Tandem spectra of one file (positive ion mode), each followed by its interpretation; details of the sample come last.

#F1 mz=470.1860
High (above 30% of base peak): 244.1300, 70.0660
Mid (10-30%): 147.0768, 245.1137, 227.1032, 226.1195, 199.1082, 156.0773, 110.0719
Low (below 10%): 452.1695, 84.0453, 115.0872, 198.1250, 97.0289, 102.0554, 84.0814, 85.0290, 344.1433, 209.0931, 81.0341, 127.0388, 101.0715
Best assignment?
Fragments with one fitting formula: 156.0773 C6H10N3O2+, 147.0768 C5H11N2O3+, 115.0872 C5H11N2O+, 110.0719 C5H8N3+, 102.0554 C4H8NO2+, 97.0289 C5H5O2+, 85.0290 C4H5O2+, 84.0814 C5H10N+, 84.0453 C4H6NO+, 70.0660 C4H8N+. No formula scored well. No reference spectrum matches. RT = 4.9 min

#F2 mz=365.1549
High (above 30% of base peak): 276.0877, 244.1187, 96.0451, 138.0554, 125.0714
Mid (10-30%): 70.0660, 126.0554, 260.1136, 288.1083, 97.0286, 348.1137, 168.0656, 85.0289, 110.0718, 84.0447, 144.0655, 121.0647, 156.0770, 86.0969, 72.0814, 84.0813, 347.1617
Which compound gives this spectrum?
Tentative composition C14H25N2O9+. RT = 4.7 min.
Peak formulas, by exact mass: 70.0660 C4H8N+; 72.0814 C4H10N+; 84.0447 C4H6NO+; 84.0813 C5H10N+; 85.0289 C4H5O2+; 86.0969 C5H12N+; 96.0451 C5H6NO+; 97.0286 C5H5O2+; 121.0647 C8H9O+; 125.0714 C6H9N2O+; 126.0554 C6H8NO2+; 138.0554 C7H8NO2+; 144.0655 C6H10NO3+; 168.0656 C8H10NO3+; 244.1187 C11H18NO5+; 260.1136 C11H18NO6+; 276.0877 C14H14NO5+ (loss of H11NO4); 288.1083 C12H18NO7+ (loss of C2H7NO2)

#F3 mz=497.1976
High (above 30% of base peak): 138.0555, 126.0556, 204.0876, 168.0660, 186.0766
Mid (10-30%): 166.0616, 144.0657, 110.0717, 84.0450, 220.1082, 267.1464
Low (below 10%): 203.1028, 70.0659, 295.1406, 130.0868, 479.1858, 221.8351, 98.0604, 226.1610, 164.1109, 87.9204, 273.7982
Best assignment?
Likely (NAG)(NAM)-None, CC(=O)NC1C(OC2C(CO)OC(O)C(NC(C)=O)C2OC(C)C(=O)O)OC(CO)C(O)C1O or a close isomer (C19H32N2O13, [M+H]+). Class: Organooxygen compounds. RT = 4.7 min.
Peak formulas, by exact mass: 70.0659 C4H8N+; 84.0450 C4H6NO+; 98.0604 C5H8NO+; 126.0556 C6H8NO2+; 130.0868 C6H12NO2+; 138.0555 C7H8NO2+; 144.0657 C6H10NO3+; 168.0660 C8H10NO3+; 186.0766 C8H12NO4+; 203.1028 C8H15N2O4+; 204.0876 C8H14NO5+; 226.1610 C16H20N+; 295.1406 C12H23O8+
Possible structures for C19H32N2O13 [M+H]+ (probability): (NAG)(NAM)-None, CC(=O)NC1C(OC2C(CO)OC(O)C(NC(C)=O)C2OC(C)C(=O)O)OC(CO)C(O)C1O (0.12); beta-MurNAc-(1->4)-GlcpNAc, CC(=O)NC1C(O)OC(CO)C(OC2OC(CO)C(O)C(OC(C)C(=O)O)C2NC(C)=O)C1O (0.12); not listed (0.76)

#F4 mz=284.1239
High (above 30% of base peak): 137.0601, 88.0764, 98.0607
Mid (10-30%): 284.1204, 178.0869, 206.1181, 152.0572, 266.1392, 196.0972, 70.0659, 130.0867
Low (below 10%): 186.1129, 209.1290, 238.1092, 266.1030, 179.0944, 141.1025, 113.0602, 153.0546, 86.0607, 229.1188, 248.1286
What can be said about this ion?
Tentative composition C12H18N3O5+. RT = 4.9 min.
Peak formulas, by exact mass: 70.0659 C4H8N+; 86.0607 C4H8NO+; 88.0764 C4H10NO+; 98.0607 C5H8NO+; 113.0602 C6H9O2+; 130.0867 C6H12NO2+; 137.0601 C8H9O2+; 141.1025 C7H13N2O+; 153.0546 C8H9O3+; 178.0869 C10H12NO2+; 186.1129 C9H16NO3+ (loss of C3H2N2O2); 196.0972 C10H14NO3+ (loss of C2H4N2O2); 209.1290 C11H17N2O2+ (loss of CHNO3); 229.1188 C10H17N2O4+ (loss of C2HNO)

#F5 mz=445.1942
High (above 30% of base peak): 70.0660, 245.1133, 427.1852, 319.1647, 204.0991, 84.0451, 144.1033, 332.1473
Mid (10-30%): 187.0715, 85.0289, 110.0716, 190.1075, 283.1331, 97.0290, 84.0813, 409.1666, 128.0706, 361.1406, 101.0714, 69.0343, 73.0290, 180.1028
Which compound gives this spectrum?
Precursor loses H2O to 427.1852. Fragments with one fitting formula: 110.0716 C5H8N3+, 101.0714 C4H9N2O+, 97.0290 C5H5O2+, 85.0289 C4H5O2+, 84.0813 C5H10N+, 84.0451 C4H6NO+, 73.0290 C3H5O2+, 70.0660 C4H8N+, 69.0343 C4H5O+. No formula scored well. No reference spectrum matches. RT = 4.8 min

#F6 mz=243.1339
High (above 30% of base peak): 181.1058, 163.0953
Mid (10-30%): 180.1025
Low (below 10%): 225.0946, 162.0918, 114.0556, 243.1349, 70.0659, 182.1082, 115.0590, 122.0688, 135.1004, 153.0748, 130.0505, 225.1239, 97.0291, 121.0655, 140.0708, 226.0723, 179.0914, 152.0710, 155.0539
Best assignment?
Tentative composition C11H19N2O4+. This ion alone may not settle the call. Much of the strong signal is not assigned to this ion. RT = 4.6 min

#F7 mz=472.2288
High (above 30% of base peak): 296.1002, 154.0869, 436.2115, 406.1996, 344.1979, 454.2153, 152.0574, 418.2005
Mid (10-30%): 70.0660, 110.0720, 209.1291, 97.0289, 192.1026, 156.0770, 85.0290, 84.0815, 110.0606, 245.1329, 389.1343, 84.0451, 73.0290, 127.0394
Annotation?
Precursor loses 3 H2O to 418.2005. Fragments with one fitting formula: 156.0770 C6H10N3O2+, 154.0869 C8H12NO2+, 127.0394 C6H7O3+, 110.0720 C5H8N3+, 110.0606 C6H8NO+, 97.0289 C5H5O2+, 85.0290 C4H5O2+, 84.0815 C5H10N+, 84.0451 C4H6NO+, 73.0290 C3H5O2+, 70.0660 C4H8N+. No formula scored well. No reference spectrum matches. RT = 4.9 min

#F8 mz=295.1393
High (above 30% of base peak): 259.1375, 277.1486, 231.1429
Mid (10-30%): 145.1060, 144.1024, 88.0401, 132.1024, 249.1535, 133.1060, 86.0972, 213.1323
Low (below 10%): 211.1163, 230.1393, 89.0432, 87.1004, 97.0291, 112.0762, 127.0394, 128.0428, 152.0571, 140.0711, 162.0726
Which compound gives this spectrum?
Fragments with one fitting formula: 144.1024 C7H14NO2+, 132.1024 C6H14NO2+, 88.0401 C3H6NO2+, 86.0972 C5H12N+. No formula scored well. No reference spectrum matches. RT = 4.9 min

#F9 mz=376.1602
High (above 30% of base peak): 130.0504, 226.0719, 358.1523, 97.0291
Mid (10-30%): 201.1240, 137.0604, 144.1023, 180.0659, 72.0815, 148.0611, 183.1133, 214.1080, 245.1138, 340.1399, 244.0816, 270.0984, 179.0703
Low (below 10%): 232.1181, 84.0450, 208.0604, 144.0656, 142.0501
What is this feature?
Precursor loses H2O to 358.1523, 2 H2O to 340.1399, C6H10O5 to 214.1080. Fragments with one fitting formula: 148.0611 C5H10NO4+, 144.1023 C7H14NO2+, 144.0656 C6H10NO3+, 142.0501 C6H8NO3+, 130.0504 C5H8NO3+, 97.0291 C5H5O2+, 84.0450 C4H6NO+, 72.0815 C4H10N+. No formula scored well. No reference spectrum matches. RT = 4.4 min

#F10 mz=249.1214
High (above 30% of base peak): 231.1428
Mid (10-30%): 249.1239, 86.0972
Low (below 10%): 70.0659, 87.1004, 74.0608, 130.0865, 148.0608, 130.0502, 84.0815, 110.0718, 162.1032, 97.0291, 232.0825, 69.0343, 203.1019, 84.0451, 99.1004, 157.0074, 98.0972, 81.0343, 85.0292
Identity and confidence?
Fragments with one fitting formula: 130.0865 C6H12NO2+, 130.0502 C5H8NO3+, 110.0718 C5H8N3+, 97.0291 C5H5O2+, 86.0972 C5H12N+, 84.0815 C5H10N+, 74.0608 C3H8NO+, 70.0659 C4H8N+. No formula scored well. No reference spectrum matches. RT = 4.8 min

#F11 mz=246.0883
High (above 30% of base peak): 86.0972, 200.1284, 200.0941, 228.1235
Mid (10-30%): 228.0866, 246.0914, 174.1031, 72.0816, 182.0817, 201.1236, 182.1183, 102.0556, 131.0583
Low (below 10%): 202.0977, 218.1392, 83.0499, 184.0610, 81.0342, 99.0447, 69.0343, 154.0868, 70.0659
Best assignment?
Fragments with one fitting formula: 174.1031 C10H12N3+, 154.0868 C8H12NO2+, 102.0556 C4H8NO2+, 99.0447 C5H7O2+, 86.0972 C5H12N+, 83.0499 C5H7O+, 81.0342 C5H5O+, 72.0816 C4H10N+, 70.0659 C4H8N+, 69.0343 C4H5O+. No formula scored well. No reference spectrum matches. RT = 5.0 min

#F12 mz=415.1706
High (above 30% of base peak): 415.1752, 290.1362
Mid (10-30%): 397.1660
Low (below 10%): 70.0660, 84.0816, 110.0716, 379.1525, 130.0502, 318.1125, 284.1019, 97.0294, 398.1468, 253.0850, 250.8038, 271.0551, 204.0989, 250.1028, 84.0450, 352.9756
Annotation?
Fragments with one fitting formula: 130.0502 C5H8NO3+, 110.0716 C5H8N3+, 97.0294 C5H5O2+, 84.0816 C5H10N+, 84.0450 C4H6NO+, 70.0660 C4H8N+. No formula scored well. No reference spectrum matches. RT = 4.4 min

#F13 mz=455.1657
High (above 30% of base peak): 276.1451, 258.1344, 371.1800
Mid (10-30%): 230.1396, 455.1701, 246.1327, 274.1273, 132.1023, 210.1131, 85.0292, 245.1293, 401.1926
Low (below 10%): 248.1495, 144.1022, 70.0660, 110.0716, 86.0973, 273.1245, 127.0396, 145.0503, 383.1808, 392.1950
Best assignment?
Fragments with one fitting formula: 145.0503 C6H9O4+, 144.1022 C7H14NO2+, 132.1023 C6H14NO2+, 127.0396 C6H7O3+, 110.0716 C5H8N3+, 86.0973 C5H12N+, 85.0292 C4H5O2+, 70.0660 C4H8N+. No formula scored well. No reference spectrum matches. RT = 5.0 min

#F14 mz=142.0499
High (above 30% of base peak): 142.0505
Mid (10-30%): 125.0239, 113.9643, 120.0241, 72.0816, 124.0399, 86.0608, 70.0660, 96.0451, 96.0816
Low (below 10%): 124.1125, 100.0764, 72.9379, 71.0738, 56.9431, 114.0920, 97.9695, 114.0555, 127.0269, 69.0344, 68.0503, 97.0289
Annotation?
Tentative composition C6H8NO3+. Possibly formed in the source. RT = 4.7 min

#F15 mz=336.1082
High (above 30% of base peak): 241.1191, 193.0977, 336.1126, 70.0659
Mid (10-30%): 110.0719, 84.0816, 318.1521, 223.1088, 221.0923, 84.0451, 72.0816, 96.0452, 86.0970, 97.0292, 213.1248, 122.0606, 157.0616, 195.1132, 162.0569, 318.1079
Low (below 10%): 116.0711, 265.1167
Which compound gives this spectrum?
Fragments with one fitting formula: 157.0616 C6H9N2O3+, 122.0606 C7H8NO+, 116.0711 C5H10NO2+, 110.0719 C5H8N3+, 97.0292 C5H5O2+, 96.0452 C5H6NO+, 86.0970 C5H12N+, 84.0816 C5H10N+, 84.0451 C4H6NO+, 72.0816 C4H10N+, 70.0659 C4H8N+. No formula scored well. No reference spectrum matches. RT = 4.9 min

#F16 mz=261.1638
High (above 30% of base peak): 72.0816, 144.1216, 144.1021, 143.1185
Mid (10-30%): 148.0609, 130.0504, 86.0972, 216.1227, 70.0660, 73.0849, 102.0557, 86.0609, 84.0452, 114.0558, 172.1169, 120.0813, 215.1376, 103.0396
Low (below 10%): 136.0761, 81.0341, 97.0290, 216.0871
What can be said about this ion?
Fragments with one fitting formula: 143.1185 C7H15N2O+, 114.0558 C5H8NO2+, 102.0557 C4H8NO2+, 86.0972 C5H12N+, 86.0609 C4H8NO+, 84.0452 C4H6NO+, 72.0816 C4H10N+, 70.0660 C4H8N+. No formula scored well. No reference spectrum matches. RT = 4.5 min

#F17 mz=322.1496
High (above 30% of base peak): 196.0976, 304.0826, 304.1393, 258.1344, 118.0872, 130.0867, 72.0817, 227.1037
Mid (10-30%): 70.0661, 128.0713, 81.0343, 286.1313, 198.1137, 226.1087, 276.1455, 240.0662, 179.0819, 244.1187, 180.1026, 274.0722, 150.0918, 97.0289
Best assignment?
Precursor loses CH2O2 to 276.1455, CH2O2 + H2O to 258.1344. Fragments with one fitting formula: 130.0867 C6H12NO2+, 128.0713 C6H10NO2+, 118.0872 C5H12NO2+, 97.0289 C5H5O2+, 81.0343 C5H5O+, 72.0817 C4H10N+. No formula scored well. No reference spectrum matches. RT = 4.6 min

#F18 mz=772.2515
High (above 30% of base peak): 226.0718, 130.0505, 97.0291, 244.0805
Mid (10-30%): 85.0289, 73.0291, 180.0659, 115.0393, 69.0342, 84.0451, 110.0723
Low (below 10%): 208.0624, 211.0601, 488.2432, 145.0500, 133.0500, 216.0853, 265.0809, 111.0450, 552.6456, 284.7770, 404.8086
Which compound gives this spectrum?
Fragments with one fitting formula: 130.0505 C5H8NO3+, 115.0393 C5H7O3+, 111.0450 C6H7O2+, 97.0291 C5H5O2+, 85.0289 C4H5O2+, 84.0451 C4H6NO+, 73.0291 C3H5O2+, 69.0342 C4H5O+. No formula scored well. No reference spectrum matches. RT = 5.0 min

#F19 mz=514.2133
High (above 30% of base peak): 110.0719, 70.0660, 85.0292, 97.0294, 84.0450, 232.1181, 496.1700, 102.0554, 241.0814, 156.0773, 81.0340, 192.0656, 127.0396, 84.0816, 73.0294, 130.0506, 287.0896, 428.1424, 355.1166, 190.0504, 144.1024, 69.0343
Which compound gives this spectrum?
Tentative composition C20H36NO14+. RT = 4.9 min.
Peak formulas, by exact mass: 69.0343 C4H5O+; 70.0660 C4H8N+; 73.0294 C3H5O2+; 81.0340 C5H5O+; 84.0450 C4H6NO+; 84.0816 C5H10N+; 85.0292 C4H5O2+; 97.0294 C5H5O2+; 102.0554 C4H8NO2+; 127.0396 C6H7O3+; 130.0506 C5H8NO3+; 144.1024 C7H14NO2+; 190.0504 C10H8NO3+; 192.0656 C10H10NO3+; 232.1181 C10H18NO5+; 428.1424 C15H26NO13+ (loss of C5H10O)

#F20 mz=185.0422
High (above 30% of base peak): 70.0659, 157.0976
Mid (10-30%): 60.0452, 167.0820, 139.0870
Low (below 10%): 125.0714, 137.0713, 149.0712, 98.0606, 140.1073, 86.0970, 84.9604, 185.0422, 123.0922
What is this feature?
No formula scored well. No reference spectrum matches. RT = 4.5 min

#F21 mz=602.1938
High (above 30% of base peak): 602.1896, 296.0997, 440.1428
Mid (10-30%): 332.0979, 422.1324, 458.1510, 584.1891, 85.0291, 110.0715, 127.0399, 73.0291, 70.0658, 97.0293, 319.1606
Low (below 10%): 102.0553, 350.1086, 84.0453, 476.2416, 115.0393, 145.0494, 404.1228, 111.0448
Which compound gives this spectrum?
Precursor loses C6H10O5 to 440.1428, C6H12O6 to 422.1324. Fragments with one fitting formula: 127.0399 C6H7O3+, 115.0393 C5H7O3+, 111.0448 C6H7O2+, 110.0715 C5H8N3+, 102.0553 C4H8NO2+, 97.0293 C5H5O2+, 85.0291 C4H5O2+, 84.0453 C4H6NO+, 73.0291 C3H5O2+, 70.0658 C4H8N+. No formula scored well. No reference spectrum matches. RT = 4.9 min

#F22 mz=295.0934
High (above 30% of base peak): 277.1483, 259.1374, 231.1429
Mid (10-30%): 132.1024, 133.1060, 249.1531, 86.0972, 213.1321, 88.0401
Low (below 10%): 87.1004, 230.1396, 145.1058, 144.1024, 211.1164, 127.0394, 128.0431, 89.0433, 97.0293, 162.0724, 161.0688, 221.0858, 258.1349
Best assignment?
Fragments with one fitting formula: 88.0401 C3H6NO2+, 86.0972 C5H12N+. No formula scored well. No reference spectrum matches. RT = 4.5 min

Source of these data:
Source given for the study: cereal vinegar sediment (food)
Instrument: Q Exactive HF-X
Method: positive mode, HSS T3, Q Exactive HF-X
Extract: 80% methanol
Material: cereal vinegar sediment
Dataset: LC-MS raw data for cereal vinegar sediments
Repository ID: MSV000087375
